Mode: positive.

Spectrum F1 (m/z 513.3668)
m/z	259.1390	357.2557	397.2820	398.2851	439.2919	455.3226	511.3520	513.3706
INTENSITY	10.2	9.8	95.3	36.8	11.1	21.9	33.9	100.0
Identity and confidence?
Ranked ion formulas (unconfirmed): C31H49N2O4+ 0.12. It comes off at 8.1 min.

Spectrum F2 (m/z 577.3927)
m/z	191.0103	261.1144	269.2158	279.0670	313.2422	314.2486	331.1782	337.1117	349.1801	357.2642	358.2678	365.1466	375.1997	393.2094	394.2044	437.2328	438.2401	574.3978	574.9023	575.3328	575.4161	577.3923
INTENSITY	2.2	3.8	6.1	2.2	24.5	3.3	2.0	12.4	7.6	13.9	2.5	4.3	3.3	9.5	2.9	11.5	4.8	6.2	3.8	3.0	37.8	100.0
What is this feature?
Ion formula probably C28H58NaO10+. It comes off at 9.0 min.

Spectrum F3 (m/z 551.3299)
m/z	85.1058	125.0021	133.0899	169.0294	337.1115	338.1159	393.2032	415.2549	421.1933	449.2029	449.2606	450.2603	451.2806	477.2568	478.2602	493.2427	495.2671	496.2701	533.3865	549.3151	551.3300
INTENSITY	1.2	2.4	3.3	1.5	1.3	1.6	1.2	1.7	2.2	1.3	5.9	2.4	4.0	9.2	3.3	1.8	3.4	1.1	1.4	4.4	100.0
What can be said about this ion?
Ion C33H44FN2O4+, likely [M+H]+ of C33H43FN2O4; structure open. This scan alone may not settle the call. Estimated probability 0.71. It comes off at 8.4 min.
Peak formulas, by exact mass: 338.1159 C20H17FNO3+ | 393.2032 C25H29O4+ | 415.2549 C28H32FN2+ | 421.1933 C25H26FN2O3+ | 477.2568 C29H34FN2O3+ (C4H10O lost) | 495.2671 C29H36FN2O4+ (C4H8 lost) | 551.3300 precursor
Structure candidates for C33H43FN2O4 [M+H]+, most likely first: Cc1nc2c(cc(C3CCC(C)(C)CC3)n2C)c(-c2cc(F)c3c(c2C)CCCO3)c1C(OC(C)(C)C)C(=O)O, p=27% | other, p=73%

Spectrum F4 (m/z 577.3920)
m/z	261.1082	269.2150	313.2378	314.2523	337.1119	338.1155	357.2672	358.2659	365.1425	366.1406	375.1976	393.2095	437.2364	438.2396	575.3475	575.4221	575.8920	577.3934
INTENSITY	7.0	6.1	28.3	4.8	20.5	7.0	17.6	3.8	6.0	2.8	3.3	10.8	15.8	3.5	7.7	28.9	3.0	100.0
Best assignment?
Ion formula probably C28H58NaO10+. Estimated probability 0.61. It comes off at 8.9 min.
Peak formulas, by exact mass: 337.1119 C11H22NaO10+ | 365.1425 C13H26NaO10+ | 375.1976 C16H32NaO8+ | 393.2095 C16H34NaO9+ | 437.2364 C18H38NaO10+ | 577.3934 precursor
Structure candidates for C28H58O10 [M+Na]+, most likely first: CCCCCCCCCCOCCOCCOCCOCCOCCOCCOCCOCCOCCO, p=44% | other, p=56%

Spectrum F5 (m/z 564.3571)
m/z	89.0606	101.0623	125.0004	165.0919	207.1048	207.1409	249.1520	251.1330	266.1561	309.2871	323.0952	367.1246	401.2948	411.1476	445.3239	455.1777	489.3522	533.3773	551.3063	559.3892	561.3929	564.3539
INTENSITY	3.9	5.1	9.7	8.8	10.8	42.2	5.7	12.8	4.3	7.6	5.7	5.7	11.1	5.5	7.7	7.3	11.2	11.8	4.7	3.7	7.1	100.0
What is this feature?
Low-mass fragments fit 89.0606 C4H9O2+. It comes off at 8.5 min.

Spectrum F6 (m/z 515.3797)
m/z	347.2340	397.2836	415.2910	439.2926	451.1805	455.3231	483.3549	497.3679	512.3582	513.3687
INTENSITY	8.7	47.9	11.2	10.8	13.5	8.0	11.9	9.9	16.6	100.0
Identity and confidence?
Mass differences fit CH4O to 483.3549. Ranked ion formulas (unconfirmed): C26H51N4O6+ 0.29. It comes off at 8.0 min.

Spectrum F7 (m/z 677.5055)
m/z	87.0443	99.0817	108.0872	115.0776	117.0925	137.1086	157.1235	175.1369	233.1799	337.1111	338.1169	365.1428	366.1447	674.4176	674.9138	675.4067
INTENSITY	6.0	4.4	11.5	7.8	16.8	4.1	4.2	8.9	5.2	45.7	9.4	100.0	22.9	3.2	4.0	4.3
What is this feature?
Ion formula probably C37H70N2NaO7+. This scan alone may not settle the call. It comes off at 9.0 min.

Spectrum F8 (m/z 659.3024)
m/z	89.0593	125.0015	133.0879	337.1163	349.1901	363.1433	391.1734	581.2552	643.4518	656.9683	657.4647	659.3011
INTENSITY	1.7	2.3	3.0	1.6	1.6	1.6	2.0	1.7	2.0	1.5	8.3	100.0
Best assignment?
Mass differences fit C6H6 to 581.2552. Low-mass fragments fit 89.0593 C4H9O2+. It comes off at 8.3 min.

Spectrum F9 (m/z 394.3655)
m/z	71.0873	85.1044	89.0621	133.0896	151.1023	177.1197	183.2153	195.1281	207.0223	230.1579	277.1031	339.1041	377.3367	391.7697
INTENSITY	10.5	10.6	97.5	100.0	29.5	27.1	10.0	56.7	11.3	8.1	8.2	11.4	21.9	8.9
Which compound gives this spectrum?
Mass differences fit NH3 to 377.3367. Low-mass fragments fit 71.0873 C5H11+. It comes off at 7.6 min.

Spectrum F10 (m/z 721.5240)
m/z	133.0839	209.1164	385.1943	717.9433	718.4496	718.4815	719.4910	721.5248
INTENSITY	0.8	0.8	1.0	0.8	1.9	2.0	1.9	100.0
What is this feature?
The ion is C40H74NaO9+. Another ion of the same compound would help confirm this. It comes off at 7.9 min.

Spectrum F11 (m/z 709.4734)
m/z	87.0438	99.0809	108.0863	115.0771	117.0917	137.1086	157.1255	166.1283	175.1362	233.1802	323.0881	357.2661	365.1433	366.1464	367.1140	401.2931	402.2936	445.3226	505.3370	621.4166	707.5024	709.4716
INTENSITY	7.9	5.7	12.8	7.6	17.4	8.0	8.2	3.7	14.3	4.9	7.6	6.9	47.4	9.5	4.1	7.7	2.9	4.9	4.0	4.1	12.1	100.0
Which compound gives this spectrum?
Low-mass fragments fit 137.1086 C8H13N2+, 115.0771 C6H11O2+, 87.0438 C4H7O2+. It comes off at 9.1 min.

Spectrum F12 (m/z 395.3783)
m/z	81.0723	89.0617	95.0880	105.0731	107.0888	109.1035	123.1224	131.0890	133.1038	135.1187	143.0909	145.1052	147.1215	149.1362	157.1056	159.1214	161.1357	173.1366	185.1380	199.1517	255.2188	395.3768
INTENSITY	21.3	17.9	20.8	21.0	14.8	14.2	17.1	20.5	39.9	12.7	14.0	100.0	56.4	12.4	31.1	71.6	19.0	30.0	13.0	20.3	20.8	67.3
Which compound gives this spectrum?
Low-mass fragments fit 135.1187 C10H15+, 89.0617 C4H9O2+. It comes off at 7.8 min.

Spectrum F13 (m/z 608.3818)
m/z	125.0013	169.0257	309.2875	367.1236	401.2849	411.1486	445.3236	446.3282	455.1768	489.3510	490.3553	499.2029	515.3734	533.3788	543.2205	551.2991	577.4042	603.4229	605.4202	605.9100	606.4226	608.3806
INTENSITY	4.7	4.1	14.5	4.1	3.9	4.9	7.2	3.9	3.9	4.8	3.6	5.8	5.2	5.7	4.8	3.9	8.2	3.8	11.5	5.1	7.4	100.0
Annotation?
Mass differences fit C6H10O5 to 446.3282. It comes off at 8.5 min.

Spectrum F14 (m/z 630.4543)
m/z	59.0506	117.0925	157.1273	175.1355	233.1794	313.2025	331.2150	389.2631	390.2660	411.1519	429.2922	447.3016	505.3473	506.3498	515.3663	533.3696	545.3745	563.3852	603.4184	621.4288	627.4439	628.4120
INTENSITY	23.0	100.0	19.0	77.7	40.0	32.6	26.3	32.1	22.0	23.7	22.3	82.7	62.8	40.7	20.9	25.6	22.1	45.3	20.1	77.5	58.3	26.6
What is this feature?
The ion is C32H65NNaO9+. Another ion of the same compound would help confirm this. It comes off at 8.6 min.

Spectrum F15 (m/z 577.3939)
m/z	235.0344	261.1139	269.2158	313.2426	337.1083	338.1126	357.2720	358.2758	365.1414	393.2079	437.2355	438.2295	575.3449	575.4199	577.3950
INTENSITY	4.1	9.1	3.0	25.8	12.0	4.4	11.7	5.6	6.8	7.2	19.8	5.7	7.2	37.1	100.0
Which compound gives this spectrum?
Ion formula probably C28H58NaO10+. It comes off at 8.8 min.

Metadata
Species: Homo sapiens
MS platform: maXis
Preparation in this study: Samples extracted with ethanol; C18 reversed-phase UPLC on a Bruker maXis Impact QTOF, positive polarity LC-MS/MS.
Method: C18 RP-UPLC maXis Impact positive mode
Clinical group: healthy late preterm infant
Material: skin swab
